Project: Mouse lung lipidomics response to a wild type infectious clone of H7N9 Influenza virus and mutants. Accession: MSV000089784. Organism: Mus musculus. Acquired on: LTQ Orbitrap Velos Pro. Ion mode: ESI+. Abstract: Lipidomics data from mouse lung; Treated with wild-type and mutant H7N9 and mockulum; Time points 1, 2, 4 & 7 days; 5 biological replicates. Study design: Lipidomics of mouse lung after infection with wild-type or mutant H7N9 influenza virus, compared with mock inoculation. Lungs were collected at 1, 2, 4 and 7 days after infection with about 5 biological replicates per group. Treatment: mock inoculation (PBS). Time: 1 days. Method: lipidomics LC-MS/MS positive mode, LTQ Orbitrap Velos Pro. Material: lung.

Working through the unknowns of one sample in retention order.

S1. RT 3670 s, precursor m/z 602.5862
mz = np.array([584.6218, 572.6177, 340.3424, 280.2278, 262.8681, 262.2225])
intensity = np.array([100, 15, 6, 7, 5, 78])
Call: Ion formula C40H76NO2+; adduct and structure open. This scan alone may not settle the call. Much of the strong signal is not assigned to this ion.

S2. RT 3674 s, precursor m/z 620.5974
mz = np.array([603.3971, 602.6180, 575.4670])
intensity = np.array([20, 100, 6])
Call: Likely inorganic or metal-containing ion. Estimated probability 0.80.

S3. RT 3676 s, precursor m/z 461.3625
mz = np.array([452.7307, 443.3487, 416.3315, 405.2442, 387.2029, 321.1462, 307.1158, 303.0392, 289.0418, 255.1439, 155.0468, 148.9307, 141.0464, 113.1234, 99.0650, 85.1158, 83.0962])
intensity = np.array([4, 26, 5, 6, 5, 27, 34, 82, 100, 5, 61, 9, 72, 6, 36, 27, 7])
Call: Ion formula C29H49O4+; adduct and structure open. This scan alone may not settle the call. Much of the strong signal is not assigned to this ion.

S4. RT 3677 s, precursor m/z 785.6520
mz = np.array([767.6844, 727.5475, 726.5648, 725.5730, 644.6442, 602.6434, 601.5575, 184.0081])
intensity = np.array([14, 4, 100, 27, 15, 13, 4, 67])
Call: Ion formula probably C45H90N2O6P+.

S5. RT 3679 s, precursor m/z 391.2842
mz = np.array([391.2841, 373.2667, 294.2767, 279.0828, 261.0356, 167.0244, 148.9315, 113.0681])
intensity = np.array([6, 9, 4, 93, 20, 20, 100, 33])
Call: Ion formula probably C24H39O4+. This scan alone may not settle the call. Much of the strong signal is not assigned to this ion.

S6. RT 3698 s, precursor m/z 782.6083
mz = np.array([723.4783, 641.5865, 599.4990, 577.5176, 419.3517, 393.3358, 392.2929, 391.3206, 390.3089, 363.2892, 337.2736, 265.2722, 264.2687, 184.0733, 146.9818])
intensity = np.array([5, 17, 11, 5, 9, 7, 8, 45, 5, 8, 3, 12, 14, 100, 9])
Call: Ion formula probably C45H85NO7P+. This scan alone may not settle the call. Estimated probability 0.60.
Peak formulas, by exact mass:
184.0733 C5H15NO4P+
264.2687 C18H34N+
363.2892 C23H39O3+
391.3206 C25H43O3+
392.2929 C20H43NO4P+
393.3358 C25H45O3+
419.3517 C27H47O3+
577.5176 C37H69O4+
641.5865 C43H77O3+ (loss of C2H8NO4P)

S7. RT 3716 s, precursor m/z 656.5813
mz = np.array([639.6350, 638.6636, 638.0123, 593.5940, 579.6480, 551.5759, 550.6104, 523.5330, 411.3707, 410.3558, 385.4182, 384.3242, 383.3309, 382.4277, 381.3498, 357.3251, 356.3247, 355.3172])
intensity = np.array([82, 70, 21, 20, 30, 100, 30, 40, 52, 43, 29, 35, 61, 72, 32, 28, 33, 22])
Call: Ion formula probably C39H78NO6+.

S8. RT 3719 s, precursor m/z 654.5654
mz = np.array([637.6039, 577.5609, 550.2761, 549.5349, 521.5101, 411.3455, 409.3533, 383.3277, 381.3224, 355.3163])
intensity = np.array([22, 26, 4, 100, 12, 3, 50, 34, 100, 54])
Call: Ion formula C39H76NO6+; adduct and structure open. This scan alone may not settle the call.

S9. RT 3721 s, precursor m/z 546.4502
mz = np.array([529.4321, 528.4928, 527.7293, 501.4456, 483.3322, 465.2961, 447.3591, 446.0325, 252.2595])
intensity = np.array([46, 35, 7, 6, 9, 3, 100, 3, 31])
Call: Ion formula probably C34H60NO4+.

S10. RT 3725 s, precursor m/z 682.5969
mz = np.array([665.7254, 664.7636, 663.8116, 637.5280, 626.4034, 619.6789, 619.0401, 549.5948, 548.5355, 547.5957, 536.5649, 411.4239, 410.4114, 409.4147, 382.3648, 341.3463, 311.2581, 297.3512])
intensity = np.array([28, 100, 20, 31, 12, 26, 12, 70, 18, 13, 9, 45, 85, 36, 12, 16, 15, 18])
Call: Ion formula probably C41H80NO6+.

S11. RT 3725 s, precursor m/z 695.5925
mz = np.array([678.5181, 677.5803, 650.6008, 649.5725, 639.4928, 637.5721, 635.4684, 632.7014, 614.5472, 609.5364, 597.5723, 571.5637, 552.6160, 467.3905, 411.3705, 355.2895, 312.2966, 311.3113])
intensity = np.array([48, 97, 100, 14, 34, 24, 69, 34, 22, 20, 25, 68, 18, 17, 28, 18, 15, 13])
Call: Ion formula probably C41H79N2O6+. Another ion of the same compound would help confirm this.

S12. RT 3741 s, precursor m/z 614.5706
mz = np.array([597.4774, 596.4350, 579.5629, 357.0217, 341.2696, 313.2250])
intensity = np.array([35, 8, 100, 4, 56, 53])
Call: Ion formula C37H76NO5+; adduct and structure open. This scan alone may not settle the call.

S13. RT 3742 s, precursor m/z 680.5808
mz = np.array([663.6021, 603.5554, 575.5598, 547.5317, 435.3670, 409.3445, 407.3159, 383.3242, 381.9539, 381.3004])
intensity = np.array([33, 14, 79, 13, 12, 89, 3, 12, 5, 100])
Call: Ion formula probably C41H78NO6+.

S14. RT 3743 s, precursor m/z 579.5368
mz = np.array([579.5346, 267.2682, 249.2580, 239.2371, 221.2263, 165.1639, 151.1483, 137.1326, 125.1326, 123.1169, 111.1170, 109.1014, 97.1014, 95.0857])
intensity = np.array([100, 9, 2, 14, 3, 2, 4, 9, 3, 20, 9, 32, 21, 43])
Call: Ion formula probably C37H71O4+.
Peak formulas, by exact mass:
95.0857 C7H11+
97.1014 C7H13+
109.1014 C8H13+
111.1170 C8H15+
123.1169 C9H15+
125.1326 C9H17+
137.1326 C10H17+
151.1483 C11H19+
165.1639 C12H21+
221.2263 C16H29+
239.2371 C16H31O+
249.2580 C18H33+
267.2682 C18H35O+
579.5346 C37H71O4+ precursor

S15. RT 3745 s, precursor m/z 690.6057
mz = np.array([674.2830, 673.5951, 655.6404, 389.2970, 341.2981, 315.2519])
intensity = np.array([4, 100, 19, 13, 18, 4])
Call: Ion formula C43H80NO5+; adduct and structure open. This scan alone may not settle the call.

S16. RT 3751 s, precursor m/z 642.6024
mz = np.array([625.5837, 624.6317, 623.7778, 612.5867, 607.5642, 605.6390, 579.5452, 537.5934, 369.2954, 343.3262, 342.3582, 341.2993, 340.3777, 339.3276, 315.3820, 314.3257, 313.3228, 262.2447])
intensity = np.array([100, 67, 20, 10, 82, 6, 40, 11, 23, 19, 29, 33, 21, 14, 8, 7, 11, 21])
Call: Ion formula C39H80NO5+; adduct and structure open.

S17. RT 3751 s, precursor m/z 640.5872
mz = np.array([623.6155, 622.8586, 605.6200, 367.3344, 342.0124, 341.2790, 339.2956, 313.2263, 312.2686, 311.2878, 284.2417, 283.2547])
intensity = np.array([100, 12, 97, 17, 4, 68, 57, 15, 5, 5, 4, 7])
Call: Ion formula probably C39H78NO5+. Much of the strong signal is not assigned to this ion.

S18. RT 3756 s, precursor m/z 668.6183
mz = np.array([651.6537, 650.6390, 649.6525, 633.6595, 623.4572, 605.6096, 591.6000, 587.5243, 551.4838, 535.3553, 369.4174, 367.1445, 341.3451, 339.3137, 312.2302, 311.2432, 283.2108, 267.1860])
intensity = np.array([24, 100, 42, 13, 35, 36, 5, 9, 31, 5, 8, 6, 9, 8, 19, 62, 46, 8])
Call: Ion formula probably C41H82NO5+.

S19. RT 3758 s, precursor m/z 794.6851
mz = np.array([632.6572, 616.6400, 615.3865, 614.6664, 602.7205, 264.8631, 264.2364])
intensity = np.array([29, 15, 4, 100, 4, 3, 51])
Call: Ion formula C48H92NO7+; adduct and structure open. This scan alone may not settle the call.

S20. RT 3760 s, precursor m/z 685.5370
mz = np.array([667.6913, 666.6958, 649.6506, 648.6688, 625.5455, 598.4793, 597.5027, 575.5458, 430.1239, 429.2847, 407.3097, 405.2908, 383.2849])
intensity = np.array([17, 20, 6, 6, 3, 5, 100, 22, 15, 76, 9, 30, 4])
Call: Ion formula C41H74NaO6+; adduct and structure open. This scan alone may not settle the call.

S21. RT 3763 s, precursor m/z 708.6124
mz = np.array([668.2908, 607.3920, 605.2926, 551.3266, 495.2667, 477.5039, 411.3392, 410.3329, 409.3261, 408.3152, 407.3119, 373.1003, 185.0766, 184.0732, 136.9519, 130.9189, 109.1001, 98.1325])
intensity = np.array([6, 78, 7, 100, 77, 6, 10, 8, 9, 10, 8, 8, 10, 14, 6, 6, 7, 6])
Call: Ion formula probably C43H82NO6+. The call may need more than this one scan. Much of the strong signal is not assigned to this ion.

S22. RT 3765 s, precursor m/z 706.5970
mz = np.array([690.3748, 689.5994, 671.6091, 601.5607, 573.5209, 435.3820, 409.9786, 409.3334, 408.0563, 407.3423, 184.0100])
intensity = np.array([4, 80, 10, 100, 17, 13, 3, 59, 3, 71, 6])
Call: Ion formula probably C43H80NO6+. This scan alone may not settle the call.

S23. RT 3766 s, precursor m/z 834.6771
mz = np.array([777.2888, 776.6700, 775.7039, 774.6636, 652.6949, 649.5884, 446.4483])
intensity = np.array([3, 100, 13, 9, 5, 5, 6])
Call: Ion formula probably C48H93NNaO8+. Another ion of the same compound would help confirm this.

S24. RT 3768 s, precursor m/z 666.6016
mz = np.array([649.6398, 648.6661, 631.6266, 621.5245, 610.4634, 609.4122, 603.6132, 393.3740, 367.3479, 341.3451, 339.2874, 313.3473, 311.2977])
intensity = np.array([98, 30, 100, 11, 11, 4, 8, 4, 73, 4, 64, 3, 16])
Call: Ion formula probably C41H80NO5+. Much of the strong signal is not assigned to this ion.

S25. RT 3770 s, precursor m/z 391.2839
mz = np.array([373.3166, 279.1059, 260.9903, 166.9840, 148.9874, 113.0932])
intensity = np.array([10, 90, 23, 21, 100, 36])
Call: Ion formula probably C24H39O4+. This scan alone may not settle the call. Much of the strong signal is not assigned to this ion.
